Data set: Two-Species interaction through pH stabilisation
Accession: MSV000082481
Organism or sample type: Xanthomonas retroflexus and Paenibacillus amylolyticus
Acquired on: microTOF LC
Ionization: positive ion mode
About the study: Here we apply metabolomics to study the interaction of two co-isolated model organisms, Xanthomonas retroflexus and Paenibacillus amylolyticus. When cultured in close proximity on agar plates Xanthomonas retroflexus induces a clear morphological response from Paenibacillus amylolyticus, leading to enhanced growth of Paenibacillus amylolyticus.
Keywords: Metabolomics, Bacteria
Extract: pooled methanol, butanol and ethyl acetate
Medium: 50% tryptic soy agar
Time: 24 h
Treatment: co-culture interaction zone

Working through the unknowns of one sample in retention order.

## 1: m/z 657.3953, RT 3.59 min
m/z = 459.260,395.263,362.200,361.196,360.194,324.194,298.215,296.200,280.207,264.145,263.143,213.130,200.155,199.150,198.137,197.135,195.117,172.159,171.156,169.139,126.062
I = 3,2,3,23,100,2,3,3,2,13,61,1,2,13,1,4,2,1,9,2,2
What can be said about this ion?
[M+H]+ of C34H52N6O7; a weak lead is CC(C)C(N)C(=O)NC(C(=O)NC(C(=O)N1CCCC1C(=O)N1CCCC1C(=O)NC(Cc1ccccc1)C(=O)O)C(C)C)C(C)C or something close to it. Likely class: Polypeptides. A better scan would help confirm this.
Structure candidates for C34H52N6O7 [M+H]+, most likely first: 63% CC(C)C(N)C(=O)NC(C(=O)NC(C(=O)N1CCCC1C(=O)N1CCCC1C(=O)NC(Cc1ccccc1)C(=O)O)C(C)C)C(C)C; 37% something else
Peak formulas, by exact mass: 199.150 = C15H19+

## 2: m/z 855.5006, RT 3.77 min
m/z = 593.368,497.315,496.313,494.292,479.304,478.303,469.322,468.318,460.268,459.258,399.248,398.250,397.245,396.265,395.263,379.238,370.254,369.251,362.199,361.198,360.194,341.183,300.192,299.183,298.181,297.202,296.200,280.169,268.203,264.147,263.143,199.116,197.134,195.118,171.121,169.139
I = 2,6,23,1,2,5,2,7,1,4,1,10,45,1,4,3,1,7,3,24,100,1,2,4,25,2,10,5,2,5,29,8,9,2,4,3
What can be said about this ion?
[M+H]+ of C43H66N8O10; a weak lead is CC(C)C(NC(=O)C(NC(=O)C1CCCN1C(=O)C(N)C(C)O)C(C)C)C(=O)NC(C(=O)N1CCCC1C(=O)N1CCCC1C(=O)NC(Cc1ccccc1)C(=O)O)C(C)C or something close to it. Likely class: Polypeptides. A better scan would help confirm this.
Structure candidates for C43H66N8O10 [M+H]+, most likely first: 37% CC(C)C(NC(=O)C(NC(=O)C1CCCN1C(=O)C(N)C(C)O)C(C)C)C(=O)NC(C(=O)N1CCCC1C(=O)N1CCCC1C(=O)NC(Cc1ccccc1)C(=O)O)C(C)C; 63% something else
Peak formulas, by exact mass: 197.134 = C15H17+

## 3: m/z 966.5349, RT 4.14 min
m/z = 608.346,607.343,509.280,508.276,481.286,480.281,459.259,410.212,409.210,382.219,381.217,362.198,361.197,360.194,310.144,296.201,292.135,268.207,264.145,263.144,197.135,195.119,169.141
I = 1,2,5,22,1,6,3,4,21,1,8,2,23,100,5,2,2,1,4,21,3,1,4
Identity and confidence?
Ion formula probably C48H72N9O12+. A better scan would help confirm this.
Peak formulas, by exact mass: 263.144 = C19H19O+

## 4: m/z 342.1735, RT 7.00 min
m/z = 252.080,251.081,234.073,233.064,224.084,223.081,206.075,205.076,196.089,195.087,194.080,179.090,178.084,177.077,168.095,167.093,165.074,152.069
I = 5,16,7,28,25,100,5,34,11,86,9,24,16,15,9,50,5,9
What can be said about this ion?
Ion formula probably C20H24NO4+. A better scan would help confirm this.

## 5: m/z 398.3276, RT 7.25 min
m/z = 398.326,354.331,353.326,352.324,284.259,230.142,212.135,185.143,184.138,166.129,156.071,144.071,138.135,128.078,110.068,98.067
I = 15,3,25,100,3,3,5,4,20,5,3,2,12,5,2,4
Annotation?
Ion formula probably C23H44NO4+.
Peak formulas, by exact mass: 352.324 = C22H42NO2+ loss of CH2O2; 398.326 = precursor

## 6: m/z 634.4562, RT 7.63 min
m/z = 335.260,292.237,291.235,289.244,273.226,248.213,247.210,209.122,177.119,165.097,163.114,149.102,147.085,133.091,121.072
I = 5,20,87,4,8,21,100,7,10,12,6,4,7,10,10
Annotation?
Likely Nonoxynol-9, CCCCCCCCCc1ccc(OCCOCCOCCOCCOCCOCCOCCOCCOCCO)cc1 (C33H60O10, [M+NH4]+). Likely class: Phenol ethers.
Structure candidates for C33H60O10 [M+NH4]+, most likely first: 72% Nonoxynol-9, CCCCCCCCCc1ccc(OCCOCCOCCOCCOCCOCCOCCOCCOCCO)cc1; 7% CCC(C)CCC(CC)c1ccc(OCCOCCOCCOCCOCCOCCOCCOCCOCCO)cc1; 5% CCCCCCC(C)(C)c1ccc(OCCOCCOCCOCCOCCOCCOCCOCCOCCO)cc1; 4% CCC(C)CC(C)(CC)c1ccc(OCCOCCOCCOCCOCCOCCOCCOCCOCCO)cc1; 12% something else
Peak formulas, by exact mass: 163.114 = C11H15O+; 247.210 = C17H27O+ (piece *CCOc1ccc(CCCCCCCCC)cc1); 291.235 = C19H31O2+ (piece *CCOCCOc1ccc(CCCCCCCCC)cc1); 335.260 = C21H35O3+ (piece *CCOCCOCCOc1ccc(CCCCCCCCC)cc1)

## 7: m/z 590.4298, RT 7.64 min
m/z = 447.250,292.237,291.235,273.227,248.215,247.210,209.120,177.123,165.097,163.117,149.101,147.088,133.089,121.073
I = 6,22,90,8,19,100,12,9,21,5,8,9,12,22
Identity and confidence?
Ion formula probably C31H60NO9+.

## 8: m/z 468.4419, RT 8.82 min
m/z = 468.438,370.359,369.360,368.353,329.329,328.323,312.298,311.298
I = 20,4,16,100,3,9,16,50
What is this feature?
[M+H]+ of C29H57NO3; a weak lead is CCCCCCCCCCCCCCCCCC(=O)OCCN1C(C)(C)CC(O)CC1(C)C or something close to it. Likely class: Fatty Acyls.
Structure candidates for C29H57NO3 [M+H]+, most likely first: 63% CCCCCCCCCCCCCCCCCC(=O)OCCN1C(C)(C)CC(O)CC1(C)C; 37% something else
Peak formulas, by exact mass: 311.298 = C20H39O2+; 328.323 = C20H42NO2+; 368.353 = C23H46NO2+; 468.438 = precursor

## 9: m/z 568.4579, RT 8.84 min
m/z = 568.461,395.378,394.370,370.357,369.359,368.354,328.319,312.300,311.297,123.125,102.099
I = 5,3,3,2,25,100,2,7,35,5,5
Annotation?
Likely formula C33H61NO6 ([M+H]+, ion C33H62NO6+).
Structure candidates for C33H61NO6 [M+H]+, most likely first: 21% CCCCCCCCCCCCCCCCCC(=O)OCCN1C(C)(C)CC(OC(=O)CCC(=O)O)CC1(C)C (in silico); 79% something else
Peak formulas, by exact mass: 311.297 = C20H39O2+; 368.354 = C23H46NO2+; 568.461 = precursor

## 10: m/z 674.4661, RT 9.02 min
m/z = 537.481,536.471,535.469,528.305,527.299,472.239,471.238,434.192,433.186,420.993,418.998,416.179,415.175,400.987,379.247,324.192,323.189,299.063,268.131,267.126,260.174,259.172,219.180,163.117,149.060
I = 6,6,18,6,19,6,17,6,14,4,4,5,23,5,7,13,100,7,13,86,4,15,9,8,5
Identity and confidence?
Likely CC(C)(C)c1cc(CCC(=O)OCC(CO)(CO)COC(=O)CCc2cc(C(C)(C)C)c(O)c(C(C)(C)C)c2)cc(C(C)(C)C)c1O (C39H60O8, [M+NH4]+). Likely class: Benzene and substituted derivatives.
Structure candidates for C39H60O8 [M+NH4]+, most likely first: 73% CC(C)(C)c1cc(CCC(=O)OCC(CO)(CO)COC(=O)CCc2cc(C(C)(C)C)c(O)c(C(C)(C)C)c2)cc(C(C)(C)C)c1O; 27% something else
Peak formulas, by exact mass: 149.060 = C9H9O2+; 259.172 = C17H23O2+; 267.126 = C14H19O5+; 323.189 = C18H27O5+; 379.247 = C22H35O5+; 433.186 = C23H29O8+

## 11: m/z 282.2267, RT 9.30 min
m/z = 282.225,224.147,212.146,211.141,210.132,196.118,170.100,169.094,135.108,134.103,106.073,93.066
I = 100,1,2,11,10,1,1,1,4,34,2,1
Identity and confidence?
Ion formula probably C17H32NS+.

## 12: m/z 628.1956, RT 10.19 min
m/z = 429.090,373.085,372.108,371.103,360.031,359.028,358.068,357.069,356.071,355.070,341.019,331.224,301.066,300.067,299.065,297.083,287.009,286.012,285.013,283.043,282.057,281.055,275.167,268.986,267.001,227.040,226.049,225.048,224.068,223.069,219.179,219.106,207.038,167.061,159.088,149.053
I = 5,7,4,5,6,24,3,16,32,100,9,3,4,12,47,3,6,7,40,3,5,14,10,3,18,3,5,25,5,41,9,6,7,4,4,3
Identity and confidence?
Likely siloxane background ion.

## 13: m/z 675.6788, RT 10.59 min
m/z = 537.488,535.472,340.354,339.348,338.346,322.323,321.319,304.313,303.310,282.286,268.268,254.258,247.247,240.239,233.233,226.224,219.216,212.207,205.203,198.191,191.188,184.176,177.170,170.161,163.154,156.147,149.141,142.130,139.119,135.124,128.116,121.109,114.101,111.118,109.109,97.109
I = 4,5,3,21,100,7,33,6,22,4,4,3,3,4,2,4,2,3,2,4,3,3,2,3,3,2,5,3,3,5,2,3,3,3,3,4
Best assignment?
A weak lead: FA 22:1 amide, C22H43NO, [2M+H]+. This ion alone may not settle the call.
Peak formulas, by exact mass: 321.319 = C22H41O+; 338.346 = C22H44NO+

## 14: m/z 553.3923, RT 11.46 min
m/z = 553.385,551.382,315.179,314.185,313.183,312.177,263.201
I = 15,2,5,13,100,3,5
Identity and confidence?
Likely formula C30H58O5S ([M+Na]+, ion C30H58NaO5S+).
Structure candidates for C30H58O5S [M+Na]+, most likely first: 37% Didodecyl 3,3'-sulphinylbispropionate, CCCCCCCCCCCCOC(=O)CC[S+]([O-])CCC(=O)OCCCCCCCCCCCC; 63% something else

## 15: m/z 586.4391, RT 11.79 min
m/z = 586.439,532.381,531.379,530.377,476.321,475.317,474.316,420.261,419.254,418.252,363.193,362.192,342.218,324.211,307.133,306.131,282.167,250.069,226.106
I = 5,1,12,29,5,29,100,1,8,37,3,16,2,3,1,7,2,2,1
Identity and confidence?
Likely formula C36H60NO3P ([M+H]+, ion C36H61NO3P+). Likely class: Benzene and substituted derivatives.
Structure candidates for C36H60NO3P [M+H]+, most likely first: 11% CCCCN(CCCC)P(=O)(Oc1ccc(C(C)(C)C)cc1C(C)(C)C)Oc1ccc(C(C)(C)C)cc1C(C)(C)C (in silico); 3% CC(C)(C)c1cc(C(C)(C)C)c(OP(N)(=O)Oc2c(C(C)(C)C)cc(C(C)(C)C)cc2C(C)(C)C)c(C(C)(C)C)c1 (in silico); 86% something else
Peak formulas, by exact mass: 362.192 = C20H29NO3P+; 418.252 = C24H37NO3P+; 474.316 = C28H45NO3P+; 530.377 = C32H53NO3P+ loss of C4H8; 586.439 = precursor
